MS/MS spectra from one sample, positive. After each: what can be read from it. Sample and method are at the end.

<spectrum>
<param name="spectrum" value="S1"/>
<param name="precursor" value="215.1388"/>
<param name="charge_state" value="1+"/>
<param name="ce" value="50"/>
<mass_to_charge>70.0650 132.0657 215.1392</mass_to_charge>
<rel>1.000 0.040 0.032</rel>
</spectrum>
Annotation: [M+H]+ of C10H18N2O3; probably H-Pro-Val-OH, CC(C)C(NC(=O)C1CCCN1)C(=O)O or a near isomer. Class: Carboxylic acids and derivatives. Estimated probability 0.78. Retention 40 s.
Chance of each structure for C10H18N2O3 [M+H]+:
- H-Pro-Val-OH, CC(C)C(NC(=O)C1CCCN1)C(=O)O (78%)
- none of these (22%)
Peak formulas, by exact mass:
- 70.0650 = C4H8N+
- 215.1392 = C10H19N2O3+ (precursor)

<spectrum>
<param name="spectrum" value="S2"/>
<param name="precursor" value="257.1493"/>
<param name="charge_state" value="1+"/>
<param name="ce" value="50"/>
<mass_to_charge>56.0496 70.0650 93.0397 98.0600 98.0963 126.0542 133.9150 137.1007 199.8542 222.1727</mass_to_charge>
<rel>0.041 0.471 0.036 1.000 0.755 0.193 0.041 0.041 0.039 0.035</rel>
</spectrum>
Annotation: Ion C12H21N2O4+, likely [M+H]+ of C12H20N2O4; structure open. Class: Carboxylic acids and derivatives. Estimated probability 0.75. Retention 40 s.
Chance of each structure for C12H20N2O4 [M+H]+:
- CCC(C)C(NC(=O)CN1CCCC1=O)C(=O)O (10%)
- CC(C)CC(NC(=O)C1CCCN1C=O)C(=O)O (in silico) (6%)
- CCC(C)C(NC(=O)C1CCCN1C=O)C(=O)O (in silico) (5%)
- CC(C)CC(NC(=O)CN1CCCC1=O)C(=O)O (3%)
- none of these (76%)
Peak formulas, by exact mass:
- 56.0496 = C3H6N+
- 70.0650 = C4H8N+
- 98.0600 = C5H8NO+
- 98.0963 = C6H12N+
- 126.0542 = C6H8NO2+

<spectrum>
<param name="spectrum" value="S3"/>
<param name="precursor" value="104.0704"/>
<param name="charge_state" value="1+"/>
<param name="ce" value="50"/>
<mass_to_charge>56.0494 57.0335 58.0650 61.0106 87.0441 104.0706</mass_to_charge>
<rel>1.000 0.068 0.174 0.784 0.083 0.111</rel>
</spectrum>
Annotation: Ion C4H10NO2+, likely [M+H]+ of C4H9NO2; structure open. Estimated probability 0.86. Retention 40 s.
Chance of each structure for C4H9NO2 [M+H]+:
- (3-aminooxetan-3-yl)methanol, NC1(CO)COC1 (11%)
- none of these (89%)
Peak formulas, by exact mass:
- 56.0494 = C3H6N+ loss of CH4O2
- 57.0335 = C3H5O+ loss of CH5NO
- 58.0650 = C3H8N+ loss of CH2O2
- 87.0441 = C4H7O2+ loss of NH3
- 104.0706 = C4H10NO2+ (precursor)

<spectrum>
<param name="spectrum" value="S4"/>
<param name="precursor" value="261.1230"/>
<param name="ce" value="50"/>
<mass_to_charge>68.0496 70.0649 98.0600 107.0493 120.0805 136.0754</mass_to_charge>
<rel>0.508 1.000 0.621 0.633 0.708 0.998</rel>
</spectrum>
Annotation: [M+H]+ of C14H16N2O3; probably cyclo(tyrosyl-prolyl), O=C1NC(Cc2ccc(O)cc2)C(=O)N2CCCC12 or a near isomer. Class: Carboxylic acids and derivatives. Estimated probability 0.88. Retention 40 s.
Chance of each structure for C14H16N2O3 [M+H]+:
- cyclo(tyrosyl-prolyl), O=C1NC(Cc2ccc(O)cc2)C(=O)N2CCCC12 (88%)
- none of these (12%)
Peak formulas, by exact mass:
- 68.0496 = C4H6N+
- 70.0649 = C4H8N+
- 98.0600 = C5H8NO+
- 107.0493 = C7H7O+
- 120.0805 = C8H10N+
- 136.0754 = C8H10NO+

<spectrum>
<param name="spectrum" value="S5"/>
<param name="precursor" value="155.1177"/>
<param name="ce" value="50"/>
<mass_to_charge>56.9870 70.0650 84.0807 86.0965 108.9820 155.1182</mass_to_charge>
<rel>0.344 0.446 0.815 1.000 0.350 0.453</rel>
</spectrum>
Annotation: Ion C8H15N2O+, likely [M+H]+ of C8H14N2O; structure open. Estimated probability 0.78. Retention 40 s.
Chance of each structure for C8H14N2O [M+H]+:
- 1-[2-(methylamino)pyrrolidin-1-yl]prop-2-en-1-one, C=CC(=O)N1CCCC1NC (7%)
- 1-piperidin-1-yliminopropan-2-one, CC(=O)C=NN1CCCCC1 (3%)
- none of these (90%)
Peak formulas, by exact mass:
- 70.0650 = C4H8N+ loss of C4H7NO
- 84.0807 = C5H10N+ loss of C3H5NO
- 86.0965 = C5H12N+ loss of C3H3NO
- 155.1182 = C8H15N2O+ (precursor)

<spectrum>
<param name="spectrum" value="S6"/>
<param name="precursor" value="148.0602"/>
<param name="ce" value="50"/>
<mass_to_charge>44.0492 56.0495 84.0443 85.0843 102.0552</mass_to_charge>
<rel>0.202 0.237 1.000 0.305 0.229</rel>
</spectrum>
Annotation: Ion C5H10NO4+, likely [M+H]+ of C5H9NO4; structure open. Class: Carboxylic acids and derivatives. Estimated probability 0.89. The spectrum may be mixed. Retention 40 s.
Chance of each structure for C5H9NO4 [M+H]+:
- glutamic acid, NC(CCC(=O)O)C(=O)O (49%)
- 4-Hydroxyglutamate semialdehyde, NC(CC(O)C=O)C(=O)O (4%)
- none of these (47%)
Peak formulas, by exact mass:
- 44.0492 = C2H6N+
- 56.0495 = C3H6N+ loss of C2H4O4
- 84.0443 = C4H6NO+ loss of CH2O2 + H2O
- 102.0552 = C4H8NO2+ loss of CH2O2

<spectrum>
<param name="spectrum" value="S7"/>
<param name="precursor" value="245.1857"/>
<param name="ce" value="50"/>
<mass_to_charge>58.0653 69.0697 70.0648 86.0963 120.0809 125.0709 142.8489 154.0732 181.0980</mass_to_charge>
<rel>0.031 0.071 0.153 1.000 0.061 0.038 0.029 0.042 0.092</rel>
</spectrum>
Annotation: [M+H]+ of C12H24N2O3; a weak lead is H-Leu-Ile-OH, CCC(C)C(NC(=O)C(N)CC(C)C)C(=O)O or something close to it. Class: Carboxylic acids and derivatives. Estimated probability 0.57. Retention 41 s.
Peak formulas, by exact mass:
- 69.0697 = C5H9+
- 70.0648 = C4H8N+
- 86.0963 = C5H12N+
- 120.0809 = C8H10N+

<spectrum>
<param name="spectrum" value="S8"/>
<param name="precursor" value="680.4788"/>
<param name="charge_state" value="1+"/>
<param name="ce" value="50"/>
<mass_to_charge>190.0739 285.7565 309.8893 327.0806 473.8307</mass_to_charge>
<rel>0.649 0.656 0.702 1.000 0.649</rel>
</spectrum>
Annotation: Ion formula probably C42H67NO4P+. Another ion of the same compound would help confirm this. Some main peaks are unassigned, so the spectrum may be mixed. Retention 41 s.

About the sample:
Species: Escherichia coli
Acquired on: Thermo Orbitrap Exploris 240
Material: culture supernatant
Time: 2 h
Dose: 4x MIC
Strain: clinical isolate
Data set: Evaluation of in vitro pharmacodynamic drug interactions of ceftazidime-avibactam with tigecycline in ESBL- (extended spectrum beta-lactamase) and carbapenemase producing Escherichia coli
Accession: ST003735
